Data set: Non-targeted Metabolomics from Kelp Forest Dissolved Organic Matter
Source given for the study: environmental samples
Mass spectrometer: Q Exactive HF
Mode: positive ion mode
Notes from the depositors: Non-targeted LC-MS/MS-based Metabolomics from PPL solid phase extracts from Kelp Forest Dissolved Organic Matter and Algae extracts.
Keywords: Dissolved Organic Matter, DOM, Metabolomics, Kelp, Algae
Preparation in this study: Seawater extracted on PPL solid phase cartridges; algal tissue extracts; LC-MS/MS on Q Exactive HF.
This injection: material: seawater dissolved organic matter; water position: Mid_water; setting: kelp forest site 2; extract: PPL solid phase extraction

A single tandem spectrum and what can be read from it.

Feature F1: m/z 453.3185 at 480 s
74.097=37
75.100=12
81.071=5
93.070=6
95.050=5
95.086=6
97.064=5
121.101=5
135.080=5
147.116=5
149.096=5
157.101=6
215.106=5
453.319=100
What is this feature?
Fragments with one fitting formula: 149.096 C10H13O+, 121.101 C9H13+, 95.086 C7H11+, 95.050 C6H7O+, 93.070 C7H9+, 81.071 C6H9+, 74.097 C4H12N+.
